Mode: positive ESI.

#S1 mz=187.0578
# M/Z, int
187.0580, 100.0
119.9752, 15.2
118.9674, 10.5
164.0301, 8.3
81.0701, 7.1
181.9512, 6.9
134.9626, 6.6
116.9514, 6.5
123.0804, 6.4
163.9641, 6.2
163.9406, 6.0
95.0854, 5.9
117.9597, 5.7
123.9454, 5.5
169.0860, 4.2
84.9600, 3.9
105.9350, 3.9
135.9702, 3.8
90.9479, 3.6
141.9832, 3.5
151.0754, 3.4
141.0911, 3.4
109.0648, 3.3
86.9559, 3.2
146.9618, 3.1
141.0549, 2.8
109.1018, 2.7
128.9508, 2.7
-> Ion formula probably C6H12NaO5+. This scan alone may not settle the call. RT = 57 s

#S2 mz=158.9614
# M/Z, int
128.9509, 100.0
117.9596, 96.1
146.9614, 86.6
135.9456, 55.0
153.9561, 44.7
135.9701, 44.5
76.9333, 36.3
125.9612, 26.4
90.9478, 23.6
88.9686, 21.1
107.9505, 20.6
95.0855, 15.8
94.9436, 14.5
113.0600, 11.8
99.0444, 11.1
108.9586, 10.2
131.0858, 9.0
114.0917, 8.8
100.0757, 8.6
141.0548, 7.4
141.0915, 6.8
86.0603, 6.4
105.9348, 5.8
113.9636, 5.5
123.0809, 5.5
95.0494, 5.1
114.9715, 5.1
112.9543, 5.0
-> Likely inorganic or metal-containing ion. RT = 59 s

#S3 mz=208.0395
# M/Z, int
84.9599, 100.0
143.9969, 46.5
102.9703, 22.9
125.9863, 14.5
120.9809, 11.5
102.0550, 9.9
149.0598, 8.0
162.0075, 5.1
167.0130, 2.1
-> Probably not a sample metabolite as such: calcium adduct ion, CaC7H10N3O2+. RT = 72 s

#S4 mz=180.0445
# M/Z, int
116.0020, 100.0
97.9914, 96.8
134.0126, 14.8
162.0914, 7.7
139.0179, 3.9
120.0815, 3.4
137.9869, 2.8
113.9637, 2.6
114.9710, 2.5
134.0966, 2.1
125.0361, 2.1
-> Probably not a sample metabolite as such: calcium adduct ion, CaC6H10N3O+. RT = 72 s

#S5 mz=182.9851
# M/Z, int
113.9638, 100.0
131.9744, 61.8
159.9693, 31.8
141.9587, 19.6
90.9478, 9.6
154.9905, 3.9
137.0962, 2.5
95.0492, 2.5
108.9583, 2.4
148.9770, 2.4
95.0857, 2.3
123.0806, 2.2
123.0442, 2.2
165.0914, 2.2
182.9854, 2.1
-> Likely inorganic or metal-containing ion. This scan alone may not settle the call. RT = 74 s

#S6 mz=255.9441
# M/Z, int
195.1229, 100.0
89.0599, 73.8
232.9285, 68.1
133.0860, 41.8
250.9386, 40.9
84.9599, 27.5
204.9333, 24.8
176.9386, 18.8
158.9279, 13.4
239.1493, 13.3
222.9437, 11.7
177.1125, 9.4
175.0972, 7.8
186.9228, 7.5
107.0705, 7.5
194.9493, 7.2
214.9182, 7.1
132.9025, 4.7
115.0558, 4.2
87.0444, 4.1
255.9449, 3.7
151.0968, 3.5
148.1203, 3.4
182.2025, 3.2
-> Likely inorganic or metal-containing ion. RT = 75 s

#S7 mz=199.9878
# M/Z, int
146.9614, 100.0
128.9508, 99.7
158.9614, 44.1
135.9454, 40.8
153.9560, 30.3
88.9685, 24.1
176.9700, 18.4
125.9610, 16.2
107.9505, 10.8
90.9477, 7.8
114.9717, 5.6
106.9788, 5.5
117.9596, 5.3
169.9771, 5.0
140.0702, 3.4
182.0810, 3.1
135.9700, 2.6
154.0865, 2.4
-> Likely inorganic or metal-containing ion. RT = 76 s

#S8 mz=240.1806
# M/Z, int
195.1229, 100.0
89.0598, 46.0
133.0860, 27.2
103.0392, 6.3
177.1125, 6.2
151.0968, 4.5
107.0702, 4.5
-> Likely 3,6,9,12-Tetraoxatetradecan-1-ol, CCOCCOCCOCCOCCO (C10H22O5, [M+NH4]+). Likely class: Organooxygen compounds. RT = 89 s.
Peak assignments: 195.1229: C8H19O5+ (C2H7N lost); 177.1125: C8H17O4+ (C2H9NO lost); 151.0968: C6H15O4+ (*OCCOCCOCCO); 107.0702: C4H11O3+ (*OCCOCCO); 103.0392: C4H7O3+; 89.0598: C4H9O2+
Ranked candidates for C10H22O5 [M+NH4]+: 73% 3,6,9,12-Tetraoxatetradecan-1-ol, CCOCCOCCOCCOCCO; 27% something else

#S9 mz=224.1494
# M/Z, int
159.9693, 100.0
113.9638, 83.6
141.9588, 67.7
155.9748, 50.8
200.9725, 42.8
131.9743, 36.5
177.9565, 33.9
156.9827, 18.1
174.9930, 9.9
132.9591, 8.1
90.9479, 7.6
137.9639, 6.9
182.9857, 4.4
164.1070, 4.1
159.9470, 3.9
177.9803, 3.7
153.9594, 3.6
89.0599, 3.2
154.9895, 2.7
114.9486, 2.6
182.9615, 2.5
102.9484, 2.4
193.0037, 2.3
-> Likely inorganic or metal-containing ion. RT = 105 s

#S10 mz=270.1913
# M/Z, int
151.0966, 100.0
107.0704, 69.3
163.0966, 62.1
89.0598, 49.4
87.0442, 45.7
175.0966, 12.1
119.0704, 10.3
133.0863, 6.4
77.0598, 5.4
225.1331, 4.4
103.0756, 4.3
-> C11H28NO6+; most likely C11H24O6 as [M+NH4]+. No structure assigned. RT = 106 s.
Peak assignments: 225.1331: C9H21O6+ (C2H7N lost); 175.0966: C8H15O4+ (C3H13NO2 lost); 151.0966: C6H15O4+; 133.0863: C6H13O3+; 119.0704: C5H11O3+; 107.0704: C4H11O3+; 103.0756: C5H11O2+; 89.0598: C4H9O2+; 87.0442: C4H7O2+; 77.0598: C3H9O2+

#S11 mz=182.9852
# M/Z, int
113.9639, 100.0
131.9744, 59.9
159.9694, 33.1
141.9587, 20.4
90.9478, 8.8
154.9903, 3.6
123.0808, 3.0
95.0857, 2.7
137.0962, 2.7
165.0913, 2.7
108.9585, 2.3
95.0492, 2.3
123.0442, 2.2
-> Likely inorganic or metal-containing ion. This scan alone may not settle the call. RT = 118 s

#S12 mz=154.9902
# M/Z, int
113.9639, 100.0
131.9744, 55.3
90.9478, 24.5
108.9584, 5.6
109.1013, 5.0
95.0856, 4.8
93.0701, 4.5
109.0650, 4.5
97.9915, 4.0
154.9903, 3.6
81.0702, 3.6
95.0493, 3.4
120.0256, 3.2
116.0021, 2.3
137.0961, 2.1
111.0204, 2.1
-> Probably not a sample metabolite as such: iron adduct ion, FeC4H7N2O+. RT = 133 s

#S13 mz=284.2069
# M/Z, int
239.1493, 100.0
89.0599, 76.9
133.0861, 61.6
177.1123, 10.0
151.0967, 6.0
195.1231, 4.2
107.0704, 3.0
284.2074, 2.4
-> Tentatively 3,6,9,12,15-Pentaoxaheptadecan-1-ol, CCOCCOCCOCCOCCOCCO (C12H26O6, [M+NH4]+). Likely class: Organooxygen compounds. RT = 137 s.
Peak assignments: 284.2074: precursor; 239.1493: C10H23O6+ (C2H7N lost); 195.1231: C8H19O5+ (C4H11NO lost); 151.0967: C6H15O4+; 133.0861: C6H13O3+; 89.0599: C4H9O2+
Ranked candidates for C12H26O6 [M+NH4]+: 55% 3,6,9,12,15-Pentaoxaheptadecan-1-ol, CCOCCOCCOCCOCCOCCO; 45% something else

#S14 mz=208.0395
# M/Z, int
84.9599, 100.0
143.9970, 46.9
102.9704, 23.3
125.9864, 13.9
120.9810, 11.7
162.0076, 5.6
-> Probably not a sample metabolite as such: calcium adduct ion, CaC7H10N3O2+. RT = 139 s

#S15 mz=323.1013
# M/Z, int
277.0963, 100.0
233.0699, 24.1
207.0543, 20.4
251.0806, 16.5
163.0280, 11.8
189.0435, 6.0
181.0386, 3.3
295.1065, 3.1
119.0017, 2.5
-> Likely metal adduct ion. RT = 140 s

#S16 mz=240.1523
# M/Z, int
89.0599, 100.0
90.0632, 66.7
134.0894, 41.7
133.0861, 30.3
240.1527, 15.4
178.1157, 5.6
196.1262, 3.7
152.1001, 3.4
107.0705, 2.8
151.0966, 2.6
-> Likely pentaethylene glycol, OCCOCCOCCOCCOCCO (C10H22O6, [M+H]+). The selected precursor is its M+1 isotope peak. RT = 141 s

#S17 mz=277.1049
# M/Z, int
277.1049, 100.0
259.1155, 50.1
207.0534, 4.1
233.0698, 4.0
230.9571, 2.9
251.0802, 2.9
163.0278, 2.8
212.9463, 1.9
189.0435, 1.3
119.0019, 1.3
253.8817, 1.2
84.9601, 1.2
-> Composition C10H22KO6+; not identified further. Another ion of the same compound would help confirm this. RT = 141 s

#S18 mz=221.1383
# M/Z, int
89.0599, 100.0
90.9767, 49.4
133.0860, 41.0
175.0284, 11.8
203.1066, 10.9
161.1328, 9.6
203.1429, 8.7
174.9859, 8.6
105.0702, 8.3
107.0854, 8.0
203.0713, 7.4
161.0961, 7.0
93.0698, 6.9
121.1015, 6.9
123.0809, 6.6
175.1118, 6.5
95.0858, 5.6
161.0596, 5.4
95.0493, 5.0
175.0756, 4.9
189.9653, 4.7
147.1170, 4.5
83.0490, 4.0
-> C10H21O5+; most likely C10H20O5 as [M+H]+. No structure assigned. Likely class: Organooxygen compounds. RT = 142 s.
Peak assignments: 133.0860: C6H13O3+ (C4H8O2 lost); 123.0809: C8H11O+ (C2H10O4 lost); 121.1015: C9H13+; 107.0854: C8H11+; 105.0702: C8H9+; 95.0858: C7H11+; 95.0493: C6H7O+; 93.0698: C7H9+; 89.0599: C4H9O2+; 83.0490: C5H7O+
Ranked candidates for C10H20O5 [M+H]+: 38% 15-Crown-5, C1COCCOCCOCCOCCO1; 62% something else

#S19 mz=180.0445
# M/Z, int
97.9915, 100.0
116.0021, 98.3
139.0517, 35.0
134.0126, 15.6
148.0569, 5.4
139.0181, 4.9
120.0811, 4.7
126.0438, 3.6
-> Probably not a sample metabolite as such: calcium adduct ion, CaC6H10N3O+. This scan alone may not settle the call. RT = 144 s

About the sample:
Source given for the study: environmental samples
Mass spectrometer: Q Exactive
Sample: material: aerosol filter extract
Project: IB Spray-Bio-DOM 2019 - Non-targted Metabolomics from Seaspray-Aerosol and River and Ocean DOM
